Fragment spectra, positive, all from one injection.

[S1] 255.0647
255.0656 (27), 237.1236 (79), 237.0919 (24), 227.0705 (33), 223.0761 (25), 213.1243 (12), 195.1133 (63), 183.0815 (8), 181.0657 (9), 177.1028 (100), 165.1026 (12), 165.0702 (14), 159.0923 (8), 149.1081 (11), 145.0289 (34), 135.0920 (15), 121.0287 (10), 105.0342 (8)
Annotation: Composition C15H11O4+; not identified further. A better scan would help confirm this. Much of the strong signal is not assigned to this ion. Retention time: 12.3 min.

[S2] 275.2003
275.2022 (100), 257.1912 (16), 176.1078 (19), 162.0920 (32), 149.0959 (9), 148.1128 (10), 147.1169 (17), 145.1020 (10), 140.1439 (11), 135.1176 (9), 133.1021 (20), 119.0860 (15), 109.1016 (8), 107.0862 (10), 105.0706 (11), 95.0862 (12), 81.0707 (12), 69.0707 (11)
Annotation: Neutral losses: H2O to 257.1912. By mass alone: 147.1169 C11H15+, 145.1020 C11H13+, 140.1439 C9H18N+, 135.1176 C10H15+, 133.1021 C10H13+, 119.0860 C9H11+, 109.1016 C8H13+, 107.0862 C8H11+, 105.0706 C8H9+, 95.0862 C7H11+, 81.0707 C6H9+, 69.0707 C5H9+. Formula: undetermined. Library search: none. Retention time: 12.3 min.

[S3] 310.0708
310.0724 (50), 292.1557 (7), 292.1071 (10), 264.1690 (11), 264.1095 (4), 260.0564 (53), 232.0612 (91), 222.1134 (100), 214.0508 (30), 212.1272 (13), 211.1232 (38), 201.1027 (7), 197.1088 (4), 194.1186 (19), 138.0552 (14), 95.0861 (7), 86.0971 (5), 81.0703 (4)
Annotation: By mass alone: 138.0552 C7H8NO2+, 95.0861 C7H11+. Formula: undetermined. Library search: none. Retention time: 12.3 min.

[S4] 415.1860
415.1858 (100, C22H27N2O6+ precursor), 371.1965 (12), 369.1822 (77, C21H25N2O4+ loss of CH2O2), 355.1660 (84, C20H23N2O4+ loss of C2H4O2), 327.1284 (7), 323.0912 (7), 313.1201 (11, C17H17N2O4+), 309.1619 (11, C19H21N2O2+), 302.1009 (31), 299.1034 (32, C16H15N2O4+), 295.0981 (8, C18H15O4+), 261.0756 (8), 233.0812 (19, C13H13O4+), 205.0876 (10, C12H13O3+), 181.0500 (20, C9H9O4+), 109.0649 (9, C7H9O+), 97.0651 (7, C6H9O+), 81.0341 (7, C5H5O+)
Annotation: Best ion formula, uncertain: C22H27N2O6+. Retention time: 12.3 min.

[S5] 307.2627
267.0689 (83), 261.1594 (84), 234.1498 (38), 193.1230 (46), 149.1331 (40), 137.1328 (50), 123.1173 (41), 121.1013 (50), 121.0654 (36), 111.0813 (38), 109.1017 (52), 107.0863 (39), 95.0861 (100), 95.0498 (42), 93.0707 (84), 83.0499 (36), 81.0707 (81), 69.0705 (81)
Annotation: By mass alone: 149.1331 C11H17+, 137.1328 C10H17+, 123.1173 C9H15+, 121.1013 C9H13+, 121.0654 C8H9O+, 111.0813 C7H11O+, 109.1017 C8H13+, 107.0863 C8H11+, 95.0861 C7H11+, 95.0498 C6H7O+, 93.0707 C7H9+, 83.0499 C5H7O+, 81.0707 C6H9+, 69.0705 C5H9+. Formula: undetermined. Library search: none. Retention time: 12.3 min.

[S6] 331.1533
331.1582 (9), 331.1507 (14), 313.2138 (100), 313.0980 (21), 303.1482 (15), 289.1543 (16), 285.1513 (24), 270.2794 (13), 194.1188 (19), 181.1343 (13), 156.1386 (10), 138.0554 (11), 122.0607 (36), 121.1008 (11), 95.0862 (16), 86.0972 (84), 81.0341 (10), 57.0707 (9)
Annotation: By mass alone: 138.0554 C7H8NO2+, 122.0607 C7H8NO+, 95.0862 C7H11+, 86.0972 C5H12N+, 81.0341 C5H5O+, 57.0707 C4H9+. Formula: undetermined. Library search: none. Retention time: 12.3 min.

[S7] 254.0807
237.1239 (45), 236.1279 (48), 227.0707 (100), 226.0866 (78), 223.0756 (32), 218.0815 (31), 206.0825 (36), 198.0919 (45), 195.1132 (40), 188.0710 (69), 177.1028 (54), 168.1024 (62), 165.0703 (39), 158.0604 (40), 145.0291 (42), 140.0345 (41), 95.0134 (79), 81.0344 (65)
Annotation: Neutral losses: HCN to 227.0707, CO to 226.0866. Candidate ion formulas, none certain: C15H12NO3+ 0.68. Under C15H12NO3+: fragments: 227.0707 C14H11O3+, 226.0866 C14H12NO2+, 198.0919 C13H12NO+, 188.0710 C11H10NO2+, 165.0703 C13H9+, 158.0604 C10H8NO+, 145.0291 C9H5O2+, 140.0345 C6H6NO3+, 95.0134 C5H3O2+, 81.0344 C5H5O+. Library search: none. Retention time: 12.3 min.

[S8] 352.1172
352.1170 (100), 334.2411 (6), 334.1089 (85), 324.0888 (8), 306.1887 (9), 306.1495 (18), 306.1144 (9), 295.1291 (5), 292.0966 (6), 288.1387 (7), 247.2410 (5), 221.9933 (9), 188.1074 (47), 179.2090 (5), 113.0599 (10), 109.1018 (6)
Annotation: Neutral losses: H2O to 334.1089, CH2O2 to 306.1144. Candidate ion formulas, none certain: C20H18NO5+ 0.88; C12H22N3O7S+ 0.11. If right, neutral C20H17NO5, [M+H]+. Under C20H18NO5+: assigned ions: 334.1089 C20H16NO4+, 324.0888 C18H14NO5+, 306.1144 C19H16NO3+, 188.1074 C12H14NO+, 113.0599 C6H9O2+. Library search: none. Retention time: 12.3 min.

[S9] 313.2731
313.2752 (100, C19H37O3+ precursor), 296.0935 (11), 257.2480 (16, C16H33O2+ loss of C3H4O), 181.1343 (14), 147.0923 (9), 123.1178 (13, C9H15+), 109.1017 (24, C8H13+), 97.1016 (17, C7H13+), 95.0861 (46, C7H11+), 85.1019 (54, C6H13+), 83.0861 (27, C6H11+), 81.0706 (25, C6H9+), 71.0863 (83, C5H11+), 69.0706 (22, C5H9+), 67.0549 (16, C5H7+), 57.0707 (97, C4H9+), 57.0343 (31, C3H5O+), 55.0551 (11, C4H7+)
Annotation: Probably MG 16:0, C19H38O4, as [M+H-H2O]+. Retention time: 12.3 min.

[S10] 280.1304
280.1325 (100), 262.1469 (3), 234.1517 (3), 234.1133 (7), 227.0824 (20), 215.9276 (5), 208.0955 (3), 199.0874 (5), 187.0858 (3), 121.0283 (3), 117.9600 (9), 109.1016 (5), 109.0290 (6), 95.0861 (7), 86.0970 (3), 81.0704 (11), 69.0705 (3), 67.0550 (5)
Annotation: Composition C16H19NNaO2+; not identified further. This ion alone may not settle the call. Retention time: 12.3 min.

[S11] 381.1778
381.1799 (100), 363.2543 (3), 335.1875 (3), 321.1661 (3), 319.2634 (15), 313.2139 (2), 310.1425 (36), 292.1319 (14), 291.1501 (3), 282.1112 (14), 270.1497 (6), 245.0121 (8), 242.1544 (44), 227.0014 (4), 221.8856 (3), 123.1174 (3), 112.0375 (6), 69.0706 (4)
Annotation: By mass alone: 123.1174 C9H15+, 69.0706 C5H9+. Formula: undetermined. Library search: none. Retention time: 12.3 min.

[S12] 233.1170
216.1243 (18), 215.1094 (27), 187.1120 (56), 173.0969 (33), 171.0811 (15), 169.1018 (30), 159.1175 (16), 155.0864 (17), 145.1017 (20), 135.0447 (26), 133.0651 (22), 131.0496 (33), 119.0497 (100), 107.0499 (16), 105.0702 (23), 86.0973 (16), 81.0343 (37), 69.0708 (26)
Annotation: Neutral losses: CH2O2 to 187.1120, C2H4O2 to 173.0969, CH2O2 + H2O to 169.1018, C2H2O3 to 159.1175. By mass alone: 169.1018 C13H13+, 159.1175 C12H15+, 155.0864 C12H11+, 145.1017 C11H13+, 107.0499 C7H7O+, 105.0702 C8H9+, 86.0973 C5H12N+, 81.0343 C5H5O+, 69.0708 C5H9+. Formula: undetermined. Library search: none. Retention time: 12.3 min.

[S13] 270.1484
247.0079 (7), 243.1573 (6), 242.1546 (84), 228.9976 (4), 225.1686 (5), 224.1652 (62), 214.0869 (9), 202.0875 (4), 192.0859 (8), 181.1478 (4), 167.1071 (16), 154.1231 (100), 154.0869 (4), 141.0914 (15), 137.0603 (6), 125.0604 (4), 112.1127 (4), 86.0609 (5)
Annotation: Neutral losses: CO to 242.1546. By mass alone: 154.1231 C9H16NO+, 141.0914 C8H13O2+, 86.0609 C4H8NO+. Formula: undetermined. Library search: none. Retention time: 12.3 min.

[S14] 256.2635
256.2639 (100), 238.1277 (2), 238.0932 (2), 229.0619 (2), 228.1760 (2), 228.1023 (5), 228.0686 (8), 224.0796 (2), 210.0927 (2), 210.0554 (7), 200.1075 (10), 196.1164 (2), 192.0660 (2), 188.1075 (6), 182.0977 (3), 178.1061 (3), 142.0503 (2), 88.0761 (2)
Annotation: Best ion formula, uncertain: C16H34NO+. This spectrum alone may not be enough to confirm it. Retention time: 12.3 min.

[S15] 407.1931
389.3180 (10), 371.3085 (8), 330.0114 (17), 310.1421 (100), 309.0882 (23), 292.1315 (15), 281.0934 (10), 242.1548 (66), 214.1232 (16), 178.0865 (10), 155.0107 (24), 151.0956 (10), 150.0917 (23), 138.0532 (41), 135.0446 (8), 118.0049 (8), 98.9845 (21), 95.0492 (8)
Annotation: By mass alone: 150.0917 C9H12NO+, 95.0492 C6H7O+. Formula: undetermined. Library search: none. Retention time: 12.3 min.

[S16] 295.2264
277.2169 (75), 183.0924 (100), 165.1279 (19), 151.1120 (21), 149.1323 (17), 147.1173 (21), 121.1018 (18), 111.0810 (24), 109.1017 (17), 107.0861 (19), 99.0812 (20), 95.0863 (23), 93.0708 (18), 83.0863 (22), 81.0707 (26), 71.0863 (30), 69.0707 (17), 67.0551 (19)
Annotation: Neutral losses: H2O to 277.2169. By mass alone: 165.1279 C11H17O+, 147.1173 C11H15+, 121.1018 C9H13+, 111.0810 C7H11O+, 109.1017 C8H13+, 107.0861 C8H11+, 99.0812 C6H11O+, 95.0863 C7H11+, 93.0708 C7H9+, 83.0863 C6H11+, 81.0707 C6H9+, 71.0863 C5H11+, 69.0707 C5H9+, 67.0551 C5H7+. Formula: undetermined. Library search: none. Retention time: 12.3 min.

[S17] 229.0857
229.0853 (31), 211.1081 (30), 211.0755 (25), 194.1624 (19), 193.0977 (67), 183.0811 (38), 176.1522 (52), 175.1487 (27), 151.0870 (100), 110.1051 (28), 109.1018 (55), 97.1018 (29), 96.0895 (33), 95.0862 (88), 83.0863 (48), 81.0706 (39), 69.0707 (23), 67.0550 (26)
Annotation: C14H13O3+; most likely C14H12O3 as [M+H]+. No structure assigned. Retention time: 12.3 min.

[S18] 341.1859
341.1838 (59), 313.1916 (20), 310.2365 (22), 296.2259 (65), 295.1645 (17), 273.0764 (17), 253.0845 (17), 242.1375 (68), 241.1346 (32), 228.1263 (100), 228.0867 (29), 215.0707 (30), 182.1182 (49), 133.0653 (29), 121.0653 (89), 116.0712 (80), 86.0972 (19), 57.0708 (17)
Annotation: Neutral losses: CO to 313.1916. Candidate ion formulas, none certain: C20H25N2O3+ 0.52. If right, neutral C20H24N2O3, [M+H]+. Under C20H25N2O3+: assigned ions: 313.1916 C19H25N2O2+, 241.1346 C15H17N2O+, 215.0707 C13H11O3+, 182.1182 C10H16NO2+, 133.0653 C9H9O+, 121.0653 C8H9O+, 116.0712 C5H10NO2+, 86.0972 C5H12N+, 57.0708 C4H9+. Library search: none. Retention time: 12.3 min.

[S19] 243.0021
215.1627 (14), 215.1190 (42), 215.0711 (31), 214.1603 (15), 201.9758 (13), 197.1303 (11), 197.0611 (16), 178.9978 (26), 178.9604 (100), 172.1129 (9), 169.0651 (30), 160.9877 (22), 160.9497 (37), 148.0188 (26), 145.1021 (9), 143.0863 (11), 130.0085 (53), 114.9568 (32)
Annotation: Formula: undetermined. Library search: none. Retention time: 12.3 min.

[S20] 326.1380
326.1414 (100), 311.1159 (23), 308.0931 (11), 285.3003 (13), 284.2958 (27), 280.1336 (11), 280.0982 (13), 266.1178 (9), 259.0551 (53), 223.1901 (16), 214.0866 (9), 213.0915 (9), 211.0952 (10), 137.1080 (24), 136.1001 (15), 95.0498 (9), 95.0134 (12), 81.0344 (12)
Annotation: Best ion formula, uncertain: C19H20NO4+. A better scan would help confirm this. Retention time: 12.4 min.

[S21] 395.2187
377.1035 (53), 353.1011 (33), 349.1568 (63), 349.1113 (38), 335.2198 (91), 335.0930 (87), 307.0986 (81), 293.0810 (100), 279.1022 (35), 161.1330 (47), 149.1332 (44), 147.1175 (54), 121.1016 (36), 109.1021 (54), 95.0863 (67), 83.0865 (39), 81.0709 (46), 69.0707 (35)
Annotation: By mass alone: 161.1330 C12H17+, 149.1332 C11H17+, 147.1175 C11H15+, 121.1016 C9H13+, 109.1021 C8H13+, 95.0863 C7H11+, 83.0865 C6H11+, 69.0707 C5H9+. Formula: undetermined. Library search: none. Retention time: 12.4 min.

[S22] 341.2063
313.1938 (18), 310.2379 (17), 296.2253 (47), 253.0842 (14), 243.0662 (15), 242.1375 (54), 241.1342 (25, C15H17N2O+), 228.1263 (73, C14H16N2O+•), 228.0868 (16, C10H14NO5+), 215.0711 (25), 198.1496 (17, C11H20NO2+), 182.1181 (43, C10H16NO2+), 133.0652 (27, C9H9O+), 121.0653 (87, C8H9O+), 116.0711 (100, C5H10NO2+), 86.0972 (24, C5H12N+), 70.0658 (18, C4H8N+), 57.0706 (14, C4H9+)
Annotation: Best ion formula, uncertain: C17H29N2O5+. This ion alone may not settle the call. Retention time: 12.4 min.

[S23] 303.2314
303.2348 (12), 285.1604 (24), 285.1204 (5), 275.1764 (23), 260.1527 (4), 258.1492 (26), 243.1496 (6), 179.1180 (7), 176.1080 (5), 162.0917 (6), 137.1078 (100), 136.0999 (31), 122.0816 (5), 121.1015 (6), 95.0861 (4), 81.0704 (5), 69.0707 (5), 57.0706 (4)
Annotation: Best ion formula, uncertain: C20H31O2+. A better scan would help confirm this. Much of the strong signal is not assigned to this ion. Retention time: 12.4 min.

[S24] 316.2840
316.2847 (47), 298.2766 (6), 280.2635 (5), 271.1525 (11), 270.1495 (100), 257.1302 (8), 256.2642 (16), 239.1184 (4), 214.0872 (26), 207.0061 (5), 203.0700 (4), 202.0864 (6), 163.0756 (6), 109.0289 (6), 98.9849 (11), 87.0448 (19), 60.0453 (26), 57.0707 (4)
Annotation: Best ion formula, uncertain: C18H38NO3+. This spectrum alone may not be enough to confirm it. Much of the strong signal is not assigned to this ion. Retention time: 12.4 min.

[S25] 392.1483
392.1495 (3, C23H22NO5+ precursor), 374.1871 (3), 369.1957 (3), 364.2029 (22), 351.1889 (2), 346.1923 (32), 332.2238 (6), 320.2131 (8), 318.1973 (15), 242.0817 (5, C14H12NO3+), 228.1038 (9, C14H14NO2+), 184.1131 (10, C13H14N+), 182.0969 (5, C13H12N+), 177.0553 (100, C10H9O3+), 145.0293 (11, C9H5O2+), 135.0451 (2)
Annotation: C23H22NO5+; most likely C23H21NO5 as [M+H]+. No structure assigned. Retention time: 12.4 min.

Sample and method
Source given for the study: cereal vinegar sediment (food)
Mass spectrometer: Q Exactive HF-X
Study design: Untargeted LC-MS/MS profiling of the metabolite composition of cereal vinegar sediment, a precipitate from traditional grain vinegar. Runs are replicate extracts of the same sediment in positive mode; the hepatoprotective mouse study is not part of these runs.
Extract: 80% methanol
Method: positive mode, HSS T3, Q Exactive HF-X
Material: cereal vinegar sediment
Title: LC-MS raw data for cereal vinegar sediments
Keywords: cereal vinegar sediment, LC-MS
Repository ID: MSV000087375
